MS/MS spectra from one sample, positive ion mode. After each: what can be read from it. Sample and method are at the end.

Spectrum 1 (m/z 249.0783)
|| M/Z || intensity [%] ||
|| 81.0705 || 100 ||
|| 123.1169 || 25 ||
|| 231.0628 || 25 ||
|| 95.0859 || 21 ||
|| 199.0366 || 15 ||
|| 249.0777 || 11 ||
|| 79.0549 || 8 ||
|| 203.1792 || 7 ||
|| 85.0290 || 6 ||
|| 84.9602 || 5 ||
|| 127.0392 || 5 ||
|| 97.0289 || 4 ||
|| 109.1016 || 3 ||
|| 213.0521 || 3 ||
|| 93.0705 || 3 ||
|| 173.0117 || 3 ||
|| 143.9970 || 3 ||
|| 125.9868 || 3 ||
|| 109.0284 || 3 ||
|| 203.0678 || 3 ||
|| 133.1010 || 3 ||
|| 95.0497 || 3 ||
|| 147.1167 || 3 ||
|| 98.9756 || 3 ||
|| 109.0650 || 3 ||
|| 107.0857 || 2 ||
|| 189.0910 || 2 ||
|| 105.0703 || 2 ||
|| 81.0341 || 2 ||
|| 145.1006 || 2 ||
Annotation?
Tentative formulas, best first: C10H17O5S+ 0.30. Low-mass fragments fit 123.1169 C9H15+, 95.0859 C7H11+, 85.0290 C4H5O2+, 81.0705 C6H9+, 79.0549 C6H7+. It comes off at 246 s.

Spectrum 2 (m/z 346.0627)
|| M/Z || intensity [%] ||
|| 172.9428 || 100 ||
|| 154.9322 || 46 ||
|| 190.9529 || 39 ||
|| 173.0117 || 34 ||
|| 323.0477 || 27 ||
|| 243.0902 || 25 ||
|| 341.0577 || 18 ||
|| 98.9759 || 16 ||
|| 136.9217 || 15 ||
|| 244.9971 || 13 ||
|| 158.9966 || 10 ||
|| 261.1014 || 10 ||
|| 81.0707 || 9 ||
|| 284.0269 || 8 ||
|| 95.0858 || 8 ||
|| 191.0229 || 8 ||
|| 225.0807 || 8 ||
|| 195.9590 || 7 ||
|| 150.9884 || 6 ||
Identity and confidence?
Reads as metal adduct ion. It comes off at 246 s.

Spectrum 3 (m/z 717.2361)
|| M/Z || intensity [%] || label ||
|| 717.2382 || 100 || C33H42NaO16+ (precursor) ||
|| 163.0753 || 22 || C10H11O2+ ||
|| 571.1790 || 14 || C27H32NaO12+ ||
|| 177.0556 || 8 || C10H9O3+ ||
|| 426.4941 || 7 ||  ||
|| 323.7977 || 7 ||  ||
|| 429.1319 || 7 || C24H22NaO6+ ||
|| 85.0290 || 7 || C4H5O2+ ||
|| 109.1100 || 7 ||  ||
|| 137.9242 || 6 ||  ||
|| 81.0704 || 5 || C6H9+ ||
What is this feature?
Ion formula probably C33H42NaO16+. It comes off at 247 s.

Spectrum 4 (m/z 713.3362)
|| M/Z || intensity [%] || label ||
|| 713.3341 || 100 || C33H54NaO15+ (precursor) ||
|| 177.0547 || 59 || C10H9O3+ ||
|| 178.0579 || 26 ||  ||
|| 467.1854 || 11 ||  ||
|| 145.0288 || 8 || C9H5O2+ ||
|| 163.0757 || 8 || C10H11O2+ ||
|| 695.3227 || 7 ||  ||
|| 85.0291 || 7 || C4H5O2+ ||
|| 487.2142 || 6 || C21H36NaO11+ ||
|| 469.2039 || 6 || C21H34NaO10+ ||
|| 107.0861 || 6 || C8H11+ ||
|| 146.0319 || 6 ||  ||
|| 109.0288 || 5 || C6H5O2+ ||
|| 443.1891 || 4 || C19H32NaO10+ ||
|| 97.0289 || 3 || C5H5O2+ ||
|| 127.0396 || 3 || C6H7O3+ ||
|| 457.2455 || 3 ||  ||
|| 81.0342 || 3 || C5H5O+ ||
|| 381.1151 || 3 || C16H22NaO9+ ||
|| 269.1358 || 3 || C12H22NaO5+ ||
|| 195.0658 || 3 || C10H11O4+ ||
|| 164.0785 || 3 ||  ||
|| 91.0396 || 2 || C3H7O3+ ||
|| 251.1244 || 2 ||  ||
|| 133.1019 || 2 ||  ||
|| 209.1169 || 2 ||  ||
|| 507.3935 || 2 ||  ||
|| 79.0551 || 2 ||  ||
|| 693.0257 || 2 ||  ||
|| 147.0441 || 2 ||  ||
|| 105.8886 || 2 ||  ||
Identity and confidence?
Ion formula probably C33H54NaO15+. This ion alone may not settle the call. It comes off at 248 s.

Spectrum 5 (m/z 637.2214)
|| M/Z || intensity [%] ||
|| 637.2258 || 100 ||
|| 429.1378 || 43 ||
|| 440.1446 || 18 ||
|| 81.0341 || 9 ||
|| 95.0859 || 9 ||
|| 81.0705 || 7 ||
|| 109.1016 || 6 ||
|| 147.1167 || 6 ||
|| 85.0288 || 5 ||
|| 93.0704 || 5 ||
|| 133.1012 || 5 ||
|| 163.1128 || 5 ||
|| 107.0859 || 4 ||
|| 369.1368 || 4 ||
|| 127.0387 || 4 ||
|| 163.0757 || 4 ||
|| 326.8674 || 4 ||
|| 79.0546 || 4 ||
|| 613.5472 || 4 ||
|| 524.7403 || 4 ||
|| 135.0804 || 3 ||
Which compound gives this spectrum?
Low-mass fragments fit 147.1167 C11H15+, 135.0804 C9H11O+, 133.1012 C10H13+, 127.0387 C6H7O3+, 109.1016 C8H13+, 107.0859 C8H11+, 95.0859 C7H11+, 93.0704 C7H9+, 85.0288 C4H5O2+, 81.0705 C6H9+, 81.0341 C5H5O+, 79.0546 C6H7+. It comes off at 248 s.

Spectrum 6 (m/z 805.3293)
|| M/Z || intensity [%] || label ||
|| 204.0654 || 100 || C11H10NO3+ ||
|| 611.2509 || 60 ||  ||
|| 325.1174 || 41 ||  ||
|| 458.1700 || 39 || C26H24N3O5+ ||
|| 166.0861 || 26 || C9H12NO2+ ||
|| 287.1397 || 26 || C16H19N2O3+ ||
|| 399.1562 || 23 || C21H23N2O6+ ||
|| 357.1435 || 20 || C16H23NO8+• ||
|| 269.1279 || 19 || C16H17N2O2+ ||
|| 190.0500 || 16 || C10H8NO3+ ||
|| 163.0750 || 15 || C10H11O2+ ||
|| 172.0392 || 15 || C10H6NO2+ ||
|| 446.1722 || 14 || C25H24N3O5+ ||
|| 227.1182 || 13 || C14H15N2O+ ||
|| 138.0916 || 12 || C8H12NO+ ||
|| 271.1075 || 11 || C15H15N2O3+ ||
|| 416.1602 || 10 || C24H22N3O4+ ||
|| 297.1239 || 10 || C17H17N2O3+ ||
|| 490.1983 || 10 || C27H28N3O6+ ||
|| 136.0759 || 9 || C8H10NO+ ||
|| 398.1508 || 9 || C24H20N3O3+ ||
|| 773.2986 || 8 ||  ||
|| 323.1029 || 7 || C18H15N2O4+ ||
|| 569.2350 || 7 || C26H37N2O12+ ||
|| 440.1599 || 6 || C26H22N3O4+ ||
|| 593.2365 || 6 || C28H37N2O12+ ||
|| 285.1229 || 6 || C16H17N2O3+ ||
|| 124.0759 || 6 || C7H10NO+ ||
|| 110.0969 || 5 || C7H12N+ ||
|| 273.1233 || 5 || C15H17N2O3+ ||
|| 108.0812 || 5 || C7H10N+ ||
|| 279.1146 || 5 ||  ||
|| 299.1382 || 5 ||  ||
|| 177.0549 || 5 || C10H9O3+ ||
|| 164.0795 || 5 ||  ||
|| 487.1700 || 5 || C24H27N2O9+ ||
What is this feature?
Likely Ep-PxB-5, C=CC1=C(C)C(=Cc2[nH]c(C3c4[nH]c(Cc5[nH]c(C=O)c(C)c5CCOC5OC(CO)C(O)C(O)C5O)c(C)c4C(=O)C3C(=O)OC)c(CCC(=O)O)c2C)NC1=O or a close isomer (C41H48N4O13, [M+H]+). Class: Tetrapyrroles and derivatives. It comes off at 250 s.
Chance of each structure for C41H48N4O13 [M+H]+: 77% Ep-PxB-5, C=CC1=C(C)C(=Cc2[nH]c(C3c4[nH]c(Cc5[nH]c(C=O)c(C)c5CCOC5OC(CO)C(O)C(O)C5O)c(C)c4C(=O)C3C(=O)OC)c(CCC(=O)O)c2C)NC1=O; 23% something else

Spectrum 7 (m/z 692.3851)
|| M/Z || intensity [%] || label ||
|| 211.1327 || 100 || C12H19O3+ ||
|| 193.1222 || 95 || C12H17O2+ ||
|| 285.1693 || 76 || C15H25O5+ ||
|| 267.1588 || 59 || C15H23O4+ ||
|| 81.0341 || 55 || C5H5O+ ||
|| 495.2947 || 47 || C27H43O8+ ||
|| 83.0861 || 35 || C6H11+ ||
|| 175.1116 || 29 || C12H15O+ ||
|| 459.2738 || 27 ||  ||
|| 95.0495 || 26 || C6H7O+ ||
|| 157.1011 || 22 || C12H13+ ||
|| 147.1167 || 19 || C11H15+ ||
|| 477.2845 || 19 ||  ||
|| 91.0547 || 16 || C7H7+ ||
|| 111.0807 || 14 || C7H11O+ ||
|| 119.0857 || 14 || C9H11+ ||
|| 133.1012 || 13 || C10H13+ ||
|| 105.0702 || 12 || C8H9+ ||
|| 129.0700 || 11 || C10H9+ ||
|| 131.0856 || 10 || C10H11+ ||
|| 81.0705 || 9 || C6H9+ ||
|| 93.0703 || 8 || C7H9+ ||
|| 85.0289 || 8 || C4H5O2+ ||
|| 149.0960 || 8 || C10H13O+ ||
|| 79.0548 || 8 || C6H7+ ||
|| 121.1014 || 7 || C9H13+ ||
|| 385.2366 || 7 ||  ||
|| 83.0497 || 7 || C5H7O+ ||
|| 107.0495 || 5 || C7H7O+ ||
|| 107.0857 || 5 || C8H11+ ||
|| 367.2269 || 5 || C24H31O3+ ||
|| 95.0859 || 4 || C7H11+ ||
|| 165.1270 || 4 || C11H17O+ ||
|| 97.0288 || 4 || C5H5O2+ ||
|| 111.0444 || 4 ||  ||
|| 109.0650 || 3 ||  ||
Which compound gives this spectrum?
Likely the lipid MGDG 24:4;O4 (C33H54O14, [M+NH4]+). It comes off at 252 s.

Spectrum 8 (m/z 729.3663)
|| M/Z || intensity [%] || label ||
|| 729.3660 || 100 || C34H58NaO15+ (precursor) ||
|| 501.2306 || 14 || C22H38NaO11+ ||
|| 469.2046 || 11 || C21H34NaO10+ ||
|| 639.2985 || 5 || C30H48NaO13+ ||
|| 85.0290 || 4 || C4H5O2+ ||
|| 283.1503 || 3 ||  ||
|| 193.1228 || 3 || C12H17O2+ ||
|| 97.0290 || 3 || C5H5O2+ ||
|| 163.0759 || 2 || C10H11O2+ ||
|| 81.0705 || 2 || C6H9+ ||
|| 147.1173 || 2 || C11H15+ ||
|| 121.1016 || 2 || C9H13+ ||
|| 95.0496 || 2 || C6H7O+ ||
|| 309.1339 || 2 || C16H21O6+ ||
|| 119.0857 || 2 || C9H11+ ||
|| 83.0862 || 2 || C6H11+ ||
|| 175.1119 || 2 || C12H15O+ ||
|| 325.9150 || 2 ||  ||
|| 91.0550 || 2 || C7H7+ ||
|| 79.0547 || 2 || C6H7+ ||
|| 105.0707 || 2 || C8H9+ ||
|| 157.1010 || 1 || C12H13+ ||
|| 93.0705 || 1 || C7H9+ ||
|| 403.8748 || 1 ||  ||
|| 325.9530 || 1 ||  ||
|| 367.1688 || 1 || C26H23O2+ ||
|| 213.9761 || 1 ||  ||
|| 108.0171 || 1 ||  ||
|| 107.0859 || 1 || C8H11+ ||
|| 137.8842 || 1 ||  ||
Best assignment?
Ion formula probably C34H58NaO15+. It comes off at 253 s.

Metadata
Source: Stachytarpheta cayennensis
Mass spectrometer: Q Exactive
Sample metadata: latitude and longitude as deposited: 21.63 N, 158.05 W; material: plant; method: C18 reverse phase, positive mode, Q Exactive; extract: methanol-water (4:1)
Study: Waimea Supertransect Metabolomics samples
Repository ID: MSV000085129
